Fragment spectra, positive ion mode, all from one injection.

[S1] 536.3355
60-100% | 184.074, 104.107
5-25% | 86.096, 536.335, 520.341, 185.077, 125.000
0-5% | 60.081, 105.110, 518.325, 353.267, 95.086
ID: A weak lead: LPC 18:2;O, C26H50NO8P, [M+H]+. Estimated probability 0.95. Eluted at 280 s.
Fragment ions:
- 536.335 = precursor
- 184.074 = C5H15NO4P+
- 125.000 = C2H6O4P+
- 104.107 = C5H14NO+
- 86.096 = C5H12N+

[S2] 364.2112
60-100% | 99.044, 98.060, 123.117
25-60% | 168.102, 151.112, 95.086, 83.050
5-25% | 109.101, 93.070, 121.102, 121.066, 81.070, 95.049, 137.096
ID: Ion formula probably C20H30NO5+. Estimated probability 0.80. Eluted at 266 s.
Fragment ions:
- 168.102 = C9H14NO2+
- 151.112 = C10H15O+
- 137.096 = C9H13O+
- 123.117 = C9H15+
- 121.102 = C9H13+
- 109.101 = C8H13+
- 99.044 = C5H7O2+
- 98.060 = C5H8NO+
- 95.086 = C7H11+
- 95.049 = C6H7O+
- 93.070 = C7H9+
- 83.050 = C5H7O+
- 81.070 = C6H9+

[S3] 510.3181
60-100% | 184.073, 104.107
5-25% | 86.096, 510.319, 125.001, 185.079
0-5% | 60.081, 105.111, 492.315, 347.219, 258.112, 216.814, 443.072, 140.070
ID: A weak lead: LPC 16:1;O, C24H48NO8P, [M+H]+. Estimated probability 0.95. Eluted at 259 s.
Fragment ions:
- 510.319 = precursor
- 184.073 = C5H15NO4P+
- 104.107 = C5H14NO+
- 86.096 = C5H12N+

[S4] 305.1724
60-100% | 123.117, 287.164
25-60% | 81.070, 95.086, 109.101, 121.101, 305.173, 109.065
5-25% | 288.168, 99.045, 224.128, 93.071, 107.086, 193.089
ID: Ranked ion formulas (unconfirmed): C18H25O4+ (score 0.72, explains 76%); C16H26NaO4+ (score 0.14, explains 77%). Assuming C18H25O4+: main product ions: 287.164 C18H23O3+, 123.117 C9H15+, 121.101 C9H13+, 109.101 C8H13+, 109.065 C7H9O+, 107.086 C8H11+, 99.045 C5H7O2+, 95.086 C7H11+, 93.071 C7H9+, 81.070 C6H9+. Eluted at 251 s.

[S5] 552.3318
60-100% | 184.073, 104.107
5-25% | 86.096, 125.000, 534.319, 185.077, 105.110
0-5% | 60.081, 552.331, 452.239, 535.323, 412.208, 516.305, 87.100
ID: A weak lead: LPC 18:2;O2, C26H50NO9P, [M+H]+. Estimated probability 0.91. Eluted at 240 s.
Fragment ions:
- 552.331 = precursor
- 534.319 = C26H49NO8P+ (loss of H2O)
- 184.073 = C5H15NO4P+
- 125.000 = C2H6O4P+
- 104.107 = C5H14NO+
- 86.096 = C5H12N+
- 60.081 = C3H10N+

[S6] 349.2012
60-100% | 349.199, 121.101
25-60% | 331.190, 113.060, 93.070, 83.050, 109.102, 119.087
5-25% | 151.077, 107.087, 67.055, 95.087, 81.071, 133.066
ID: C20H29O5+; most likely C20H28O5 as [M+H]+. No structure assigned. Estimated probability 0.82. Eluted at 258 s.
Fragment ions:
- 349.199 = precursor
- 331.190 = C20H27O4+ (loss of H2O)
- 121.101 = C9H13+
- 113.060 = C6H9O2+
- 109.102 = C8H13+
- 107.087 = C8H11+
- 95.087 = C7H11+
- 93.070 = C7H9+
- 83.050 = C5H7O+
- 81.071 = C6H9+
- 67.055 = C5H7+

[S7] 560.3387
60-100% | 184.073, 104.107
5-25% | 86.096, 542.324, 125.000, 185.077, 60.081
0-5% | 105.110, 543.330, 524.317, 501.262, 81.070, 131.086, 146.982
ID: C28H51NO8P+; most likely C28H50NO8P as [M+H]+. No structure assigned. Class: Glycerophospholipids. Estimated probability 0.98. Eluted at 265 s.
Fragment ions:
- 542.324 = C28H49NO7P+ (loss of H2O)
- 184.073 = C5H15NO4P+
- 125.000 = C2H6O4P+
- 104.107 = C5H14NO+
- 86.096 = C5H12N+
- 60.081 = C3H10N+

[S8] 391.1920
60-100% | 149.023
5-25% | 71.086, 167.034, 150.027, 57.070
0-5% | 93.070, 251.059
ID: Fragments with one fitting formula: 71.086 C5H11+, 57.070 C4H9+. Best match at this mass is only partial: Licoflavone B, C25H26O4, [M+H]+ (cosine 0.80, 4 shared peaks). Eluted at 286 s.

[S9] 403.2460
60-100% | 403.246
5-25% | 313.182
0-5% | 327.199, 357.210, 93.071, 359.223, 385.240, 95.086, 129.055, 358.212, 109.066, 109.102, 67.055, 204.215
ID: Ion formula probably C22H36NaO5+. Another ion of the same compound would help confirm this. Eluted at 270 s.

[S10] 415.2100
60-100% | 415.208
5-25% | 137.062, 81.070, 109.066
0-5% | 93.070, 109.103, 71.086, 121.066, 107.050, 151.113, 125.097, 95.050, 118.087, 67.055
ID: Ion formula probably C22H32NaO6+. Another ion of the same compound would help confirm this. Eluted at 243 s.

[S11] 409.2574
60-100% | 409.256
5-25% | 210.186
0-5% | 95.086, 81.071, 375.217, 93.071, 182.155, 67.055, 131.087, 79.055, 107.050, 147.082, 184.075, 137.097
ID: Fragments with one fitting formula: 137.097 C9H13O+, 95.086 C7H11+, 93.071 C7H9+, 81.071 C6H9+, 79.055 C6H7+, 67.055 C5H7+. Eluted at 278 s.

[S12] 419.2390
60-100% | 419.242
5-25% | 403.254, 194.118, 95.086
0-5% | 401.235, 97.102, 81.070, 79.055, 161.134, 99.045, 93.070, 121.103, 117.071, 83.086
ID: Fragments with one fitting formula: 117.071 C9H9+, 99.045 C5H7O2+, 97.102 C7H13+, 95.086 C7H11+, 93.070 C7H9+, 83.086 C6H11+, 81.070 C6H9+, 79.055 C6H7+. Eluted at 256 s.

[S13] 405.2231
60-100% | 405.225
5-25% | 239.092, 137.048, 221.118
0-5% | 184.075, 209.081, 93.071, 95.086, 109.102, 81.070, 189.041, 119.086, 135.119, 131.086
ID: Fragments with one fitting formula: 131.086 C10H11+, 119.086 C9H11+, 109.102 C8H13+, 95.086 C7H11+, 93.071 C7H9+, 81.070 C6H9+. Eluted at 265 s.

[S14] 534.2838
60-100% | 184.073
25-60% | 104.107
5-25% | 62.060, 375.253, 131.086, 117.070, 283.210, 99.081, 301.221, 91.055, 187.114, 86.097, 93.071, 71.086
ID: Fragments with one fitting formula: 131.086 C10H11+, 117.070 C9H9+, 104.107 C5H14NO+, 99.081 C6H11O+, 93.071 C7H9+, 91.055 C7H7+, 86.097 C5H12N+, 71.086 C5H11+, 62.060 C2H8NO+. Possible markers: 104.107 (choline). Eluted at 246 s.

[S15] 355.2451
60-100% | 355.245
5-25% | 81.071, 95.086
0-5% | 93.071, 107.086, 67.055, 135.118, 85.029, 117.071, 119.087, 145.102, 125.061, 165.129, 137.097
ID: Fragments with one fitting formula: 145.102 C11H13+, 137.097 C9H13O+, 135.118 C10H15+, 125.061 C7H9O2+, 119.087 C9H11+, 117.071 C9H9+, 107.086 C8H11+, 95.086 C7H11+, 93.071 C7H9+, 85.029 C4H5O2+, 81.071 C6H9+, 67.055 C5H7+. Ranked ion formulas (unconfirmed): C20H35O5+ (score 0.20, explains 83%). Eluted at 269 s.

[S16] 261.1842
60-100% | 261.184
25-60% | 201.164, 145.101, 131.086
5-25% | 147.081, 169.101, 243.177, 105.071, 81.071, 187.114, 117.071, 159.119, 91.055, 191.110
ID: A weak lead: FA 17:4;O, C17H26O3, [M+H-H2O]+. Estimated probability 0.52. Eluted at 244 s.
Fragment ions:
- 261.184 = precursor
- 201.164 = C15H21+ (loss of C2H4O2)
- 147.081 = C10H11O+
- 145.101 = C11H13+
- 131.086 = C10H11+
- 105.071 = C8H9+
- 91.055 = C7H7+
- 81.071 = C6H9+

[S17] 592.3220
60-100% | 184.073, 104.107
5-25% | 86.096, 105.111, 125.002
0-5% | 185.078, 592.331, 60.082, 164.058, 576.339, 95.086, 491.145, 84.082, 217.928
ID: Tentatively 2-(prostaglandin H2)-glycero-3-phosphocholine, CCCCCC(O)C=CC1C2CC(OO2)C1CC=CCCCC(=O)OC(CO)COP(=O)([O-])OCC[N+](C)(C)C or a related isomer (C28H50NO10P, [M+H]+). Class: Fatty Acyls. Estimated probability 0.51. Eluted at 247 s.
Candidates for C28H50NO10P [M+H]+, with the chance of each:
- 2-(prostaglandin H2)-glycero-3-phosphocholine, CCCCCC(O)C=CC1C2CC(OO2)C1CC=CCCCC(=O)OC(CO)COP(=O)([O-])OCC[N+](C)(C)C (0.16)
- 2-(prostaglandin E2)-glycero-3-phosphocholine, CCCCCC(O)C=CC1C(O)CC(=O)C1CC=CCCCC(=O)OC(CO)COP(=O)([O-])OCC[N+](C)(C)C (0.12)
- none of these (0.72)
Fragment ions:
- 592.331 = precursor
- 184.073 = C5H15NO4P+
- 104.107 = C5H14NO+
- 86.096 = C5H12N+

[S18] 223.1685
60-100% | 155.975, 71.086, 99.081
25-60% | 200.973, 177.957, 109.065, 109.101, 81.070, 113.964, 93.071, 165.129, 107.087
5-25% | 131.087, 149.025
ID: Ion formula C14H23O2+; adduct and structure open. Much of the strong signal is not assigned to this ion. Eluted at 280 s.

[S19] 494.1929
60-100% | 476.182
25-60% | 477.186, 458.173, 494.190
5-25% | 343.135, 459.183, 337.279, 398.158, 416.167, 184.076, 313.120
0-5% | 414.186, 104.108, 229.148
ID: Precursor loses H2O to 476.182, 2 H2O to 458.173. Eluted at 270 s.

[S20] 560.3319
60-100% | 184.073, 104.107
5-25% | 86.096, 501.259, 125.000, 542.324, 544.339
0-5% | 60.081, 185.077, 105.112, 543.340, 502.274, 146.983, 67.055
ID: C28H51NO8P+; most likely C28H50NO8P as [M+H]+. No structure assigned. Class: Glycerophospholipids. Estimated probability 0.97. Eluted at 276 s.
Fragment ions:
- 542.324 = C28H49NO7P+ (loss of H2O)
- 501.259 = C25H42O8P+ (loss of C3H9N)
- 184.073 = C5H15NO4P+
- 125.000 = C2H6O4P+
- 104.107 = C5H14NO+
- 86.096 = C5H12N+
- 60.081 = C3H10N+

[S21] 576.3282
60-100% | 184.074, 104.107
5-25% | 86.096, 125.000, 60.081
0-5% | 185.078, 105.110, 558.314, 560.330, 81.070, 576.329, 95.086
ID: C28H51NO9P+; most likely C28H50NO9P as [M+H]+. No structure assigned. Class: Glycerophospholipids. Estimated probability 0.98. Eluted at 258 s.
Fragment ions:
- 576.329 = precursor
- 184.074 = C5H15NO4P+
- 125.000 = C2H6O4P+
- 104.107 = C5H14NO+
- 86.096 = C5H12N+
- 60.081 = C3H10N+

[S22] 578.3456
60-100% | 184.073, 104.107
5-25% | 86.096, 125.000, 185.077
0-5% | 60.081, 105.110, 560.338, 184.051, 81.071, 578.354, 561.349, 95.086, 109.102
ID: Probably PC 20:2;O, C28H52NO9P, as [M+H]+. Estimated probability 0.83. Eluted at 253 s.
Fragment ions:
- 184.073 = C5H15NO4P+
- 125.000 = C2H6O4P+
- 104.107 = C5H14NO+
- 86.096 = C5H12N+
- 60.081 = C3H10N+

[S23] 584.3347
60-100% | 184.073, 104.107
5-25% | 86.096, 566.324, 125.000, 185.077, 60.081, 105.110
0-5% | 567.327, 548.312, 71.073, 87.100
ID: A weak lead: LPC 22:6;O, C30H50NO8P, [M+H]+. Estimated probability 0.59. Eluted at 275 s.
Fragment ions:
- 566.324 = C30H49NO7P+ (loss of H2O)
- 184.073 = C5H15NO4P+
- 125.000 = C2H6O4P+
- 104.107 = C5H14NO+
- 86.096 = C5H12N+
- 60.081 = C3H10N+

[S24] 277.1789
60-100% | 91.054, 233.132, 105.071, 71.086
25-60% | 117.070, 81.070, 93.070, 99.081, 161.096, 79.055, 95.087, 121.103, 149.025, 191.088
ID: Fragments with one fitting formula: 117.070 C9H9+, 105.071 C8H9+, 99.081 C6H11O+, 95.087 C7H11+, 93.070 C7H9+, 91.054 C7H7+, 81.070 C6H9+, 79.055 C6H7+, 71.086 C5H11+. Possible markers: 91.054 (benzyl or tropylium). Eluted at 262 s.

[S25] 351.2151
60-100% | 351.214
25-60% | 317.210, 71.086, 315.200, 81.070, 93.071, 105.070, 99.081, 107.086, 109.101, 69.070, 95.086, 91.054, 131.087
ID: Ion formula C20H31O5+; adduct and structure open. Eluted at 255 s.

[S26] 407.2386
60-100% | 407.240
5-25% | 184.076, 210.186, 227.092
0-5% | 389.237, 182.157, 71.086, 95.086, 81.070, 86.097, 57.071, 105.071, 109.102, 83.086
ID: Fragments with one fitting formula: 109.102 C8H13+, 105.071 C8H9+, 95.086 C7H11+, 86.097 C5H12N+, 83.086 C6H11+, 81.070 C6H9+, 71.086 C5H11+, 57.071 C4H9+. Ranked ion formulas (unconfirmed): C18H35N2O8+ (score 0.10, explains 71%). Eluted at 281 s.

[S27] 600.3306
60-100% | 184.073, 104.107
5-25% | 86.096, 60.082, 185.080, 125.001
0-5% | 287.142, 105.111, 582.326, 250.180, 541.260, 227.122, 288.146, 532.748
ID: C30H51NO9P+; most likely C30H50NO9P as [M+H]+. No structure assigned. Class: Glycerophospholipids. Estimated probability 0.73. Eluted at 247 s.
Fragment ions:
- 184.073 = C5H15NO4P+
- 104.107 = C5H14NO+
- 86.096 = C5H12N+
- 60.082 = C3H10N+

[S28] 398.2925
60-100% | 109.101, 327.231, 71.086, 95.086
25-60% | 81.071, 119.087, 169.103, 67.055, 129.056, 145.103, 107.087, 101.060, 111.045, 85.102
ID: Ion formula probably C22H40NO5+. Estimated probability 0.84. Eluted at 271 s.
Fragment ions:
- 327.231 = C22H31O2+ (loss of H9NO3)
- 109.101 = C8H13+
- 107.087 = C8H11+
- 101.060 = C5H9O2+
- 95.086 = C7H11+
- 85.102 = C6H13+
- 81.071 = C6H9+
- 71.086 = C5H11+
- 67.055 = C5H7+

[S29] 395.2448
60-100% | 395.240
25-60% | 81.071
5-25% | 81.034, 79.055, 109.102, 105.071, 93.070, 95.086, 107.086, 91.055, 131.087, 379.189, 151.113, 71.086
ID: Ion formula probably C22H35O6+. Estimated probability 0.54. Eluted at 241 s.
Fragment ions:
- 395.240 = precursor
- 131.087 = C10H11+
- 109.102 = C8H13+
- 107.086 = C8H11+
- 105.071 = C8H9+
- 95.086 = C7H11+
- 93.070 = C7H9+
- 91.055 = C7H7+
- 81.071 = C6H9+
- 81.034 = C5H5O+
- 79.055 = C6H7+
- 71.086 = C5H11+

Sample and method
Organism or sample type: Mus musculus
MS platform: Q-Exactive
Study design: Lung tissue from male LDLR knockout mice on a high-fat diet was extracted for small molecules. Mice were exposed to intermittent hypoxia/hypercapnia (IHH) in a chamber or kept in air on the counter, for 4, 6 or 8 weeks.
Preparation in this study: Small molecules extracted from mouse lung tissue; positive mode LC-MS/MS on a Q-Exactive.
Genotype: LDLR knockout
Medium: high-fat diet
Time: 6 weeks
Setting: On counter
Treatment: air control
Method: positive mode LC-MS/MS, Q-Exactive
Latitude and longitude as deposited: 32.84 N, 117.26 W
Material: lung tissue
Dataset: Mouse Lung Tissue Extract
Keywords: Mouse, Lung
